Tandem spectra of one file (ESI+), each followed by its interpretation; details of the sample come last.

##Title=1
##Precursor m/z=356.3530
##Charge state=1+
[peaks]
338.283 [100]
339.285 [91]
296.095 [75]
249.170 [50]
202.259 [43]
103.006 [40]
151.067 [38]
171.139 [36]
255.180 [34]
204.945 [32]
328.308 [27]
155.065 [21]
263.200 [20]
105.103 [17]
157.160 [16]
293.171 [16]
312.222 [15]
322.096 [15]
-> Best ion formula, uncertain: C22H46NO2+. Much of the strong signal is not assigned to this ion. Eluted at 4.6 min.

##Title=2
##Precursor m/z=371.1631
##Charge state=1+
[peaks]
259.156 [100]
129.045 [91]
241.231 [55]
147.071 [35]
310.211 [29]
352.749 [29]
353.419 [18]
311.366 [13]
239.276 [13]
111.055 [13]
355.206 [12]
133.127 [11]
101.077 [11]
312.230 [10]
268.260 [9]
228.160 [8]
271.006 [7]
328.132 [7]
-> Low-mass fragments fit 129.045 C8H5N2+, 111.055 C5H7N2O+. Eluted at 4.7 min.

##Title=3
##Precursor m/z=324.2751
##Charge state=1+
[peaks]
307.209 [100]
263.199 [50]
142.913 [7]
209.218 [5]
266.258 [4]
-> Ion formula C16H38NO5+; adduct and structure open. This ion alone may not settle the call. Much of the strong signal is not assigned to this ion. Eluted at 4.9 min.

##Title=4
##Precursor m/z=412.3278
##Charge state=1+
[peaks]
133.086 [100] (C6H13O3+)
177.113 [32] (C8H17O4+)
283.176 [24] (C12H27O7+ (loss of C8H19N))
395.300 [16] (C20H43O7+ (loss of NH3))
201.185 [15] (C12H25O2+)
157.159 [8] (C10H21O+)
239.149 [7] (C10H23O6+ (loss of C10H23NO))
245.211 [6]
270.890 [6]
117.091 [5] (C6H13O2+)
113.132 [5] (C8H17+)
341.262 [5]
324.055 [4]
138.815 [3]
366.669 [3]
378.121 [3]
161.118 [3]
105.888 [3]
-> Tentatively CCCCCCCCOCCOCCOCCOCCOCCOCCO (C20H42O7, [M+NH4]+). Eluted at 4.8 min.
Chance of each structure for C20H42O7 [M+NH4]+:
  CCCCCCCCOCCOCCOCCOCCOCCOCCO 53%
  something else 47%

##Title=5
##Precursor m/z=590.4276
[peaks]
133.086 [100]
291.232 [68] (C19H31O2+)
247.206 [33] (C17H27O+)
177.112 [29]
209.118 [21] (C12H17O3+)
165.091 [19] (C10H13O2+)
121.065 [18] (C8H9O+)
273.221 [14]
131.070 [10] (C6H11O3+)
147.080 [10] (C10H11O+)
335.257 [10]
235.109 [9]
582.097 [9]
436.172 [8]
480.278 [8]
94.084 [8]
361.271 [7]
153.010 [7]
-> [M+NH4]+ of C31H56O9; a weak lead is CCCCCCCCCc1ccc(OCCOCCOCCOCCOCCOCCOCCOCCO)cc1 or something close to it. Eluted at 5.3 min.
Chance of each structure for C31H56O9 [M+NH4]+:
  CCCCCCCCCc1ccc(OCCOCCOCCOCCOCCOCCOCCOCCO)cc1 29%
  CCC(C)CCC(CC)c1ccc(OCCOCCOCCOCCOCCOCCOCCOCCO)cc1 4%
  CCCCCCC(C)(C)c1ccc(OCCOCCOCCOCCOCCOCCOCCOCCO)cc1 4%
  CCCCC(CCCC)c1ccc(OCCOCCOCCOCCOCCOCCOCCOCCO)cc1 3%
  something else 60%

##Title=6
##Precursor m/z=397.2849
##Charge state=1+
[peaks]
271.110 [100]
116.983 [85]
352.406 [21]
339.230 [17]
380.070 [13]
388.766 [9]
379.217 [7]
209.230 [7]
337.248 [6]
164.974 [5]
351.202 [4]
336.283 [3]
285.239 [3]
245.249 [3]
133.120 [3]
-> Best ion formula, uncertain: C25H37N2O2+. This scan alone may not settle the call. Much of the strong signal is not assigned to this ion. Eluted at 5.2 min.

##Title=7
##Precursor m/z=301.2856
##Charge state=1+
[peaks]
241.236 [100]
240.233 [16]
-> Best ion formula, uncertain: C17H37N2O2+. Much of the strong signal is not assigned to this ion. Eluted at 4.8 min.

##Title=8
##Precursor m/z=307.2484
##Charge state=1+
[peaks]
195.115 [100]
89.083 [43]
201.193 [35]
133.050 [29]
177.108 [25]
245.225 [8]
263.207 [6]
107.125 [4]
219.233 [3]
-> Ion formula C16H35O5+; adduct and structure open. This scan alone may not settle the call. Much of the strong signal is not assigned to this ion. Eluted at 4.9 min.

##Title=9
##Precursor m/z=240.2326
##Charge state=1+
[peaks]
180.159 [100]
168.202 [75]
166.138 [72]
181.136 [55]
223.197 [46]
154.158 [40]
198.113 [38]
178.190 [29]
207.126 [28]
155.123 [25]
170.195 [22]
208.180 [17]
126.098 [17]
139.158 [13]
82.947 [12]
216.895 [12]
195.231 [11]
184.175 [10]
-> Best ion formula, uncertain: C15H30NO+. This scan alone may not settle the call. Much of the strong signal is not assigned to this ion. Eluted at 4.7 min.

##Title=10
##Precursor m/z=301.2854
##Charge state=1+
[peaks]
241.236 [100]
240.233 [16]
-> Likely formula C17H36N2O2 ([M+H]+, ion C17H37N2O2+). Much of the strong signal is not assigned to this ion. Eluted at 5.1 min.

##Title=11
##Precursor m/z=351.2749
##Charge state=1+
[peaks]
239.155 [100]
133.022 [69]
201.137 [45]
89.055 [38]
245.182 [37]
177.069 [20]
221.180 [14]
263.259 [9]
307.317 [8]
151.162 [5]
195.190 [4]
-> Ion formula C18H39O6+; adduct and structure open. This scan alone may not settle the call. Much of the strong signal is not assigned to this ion. Eluted at 4.8 min.

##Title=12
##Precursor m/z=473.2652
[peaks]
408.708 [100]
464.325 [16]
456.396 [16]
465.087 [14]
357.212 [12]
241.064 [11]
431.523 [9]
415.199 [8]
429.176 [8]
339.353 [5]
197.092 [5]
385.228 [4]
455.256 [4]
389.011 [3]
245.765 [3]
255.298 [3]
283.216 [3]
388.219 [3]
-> Best ion formula, uncertain: C26H37N2O6+. This scan alone may not settle the call. Much of the strong signal is not assigned to this ion. Eluted at 5.4 min.

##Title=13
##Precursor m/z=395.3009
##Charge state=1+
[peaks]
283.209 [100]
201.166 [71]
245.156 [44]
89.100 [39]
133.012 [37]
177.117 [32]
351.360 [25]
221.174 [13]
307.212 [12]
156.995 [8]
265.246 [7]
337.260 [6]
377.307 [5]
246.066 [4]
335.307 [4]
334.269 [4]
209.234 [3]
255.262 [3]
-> Best ion formula, uncertain: C20H43O7+. This scan alone may not settle the call. Much of the strong signal is not assigned to this ion. Eluted at 4.7 min.

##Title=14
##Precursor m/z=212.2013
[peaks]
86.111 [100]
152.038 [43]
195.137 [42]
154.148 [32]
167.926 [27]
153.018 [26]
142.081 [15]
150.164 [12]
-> Best ion formula, uncertain: C13H26NO+. Much of the strong signal is not assigned to this ion. Eluted at 5.0 min.

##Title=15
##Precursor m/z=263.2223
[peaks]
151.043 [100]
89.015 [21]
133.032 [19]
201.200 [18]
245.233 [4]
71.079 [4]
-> Ion formula C14H31O4+; adduct and structure open. This scan alone may not settle the call. Much of the strong signal is not assigned to this ion. Eluted at 5.1 min.

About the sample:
Organism or sample type: Homo sapiens
MS platform: LTQ Orbitrap Velos
Material: cells
Strain: HEK293T
Treatment: viral protein orf10 plasmid
Time: 48 h
Dataset: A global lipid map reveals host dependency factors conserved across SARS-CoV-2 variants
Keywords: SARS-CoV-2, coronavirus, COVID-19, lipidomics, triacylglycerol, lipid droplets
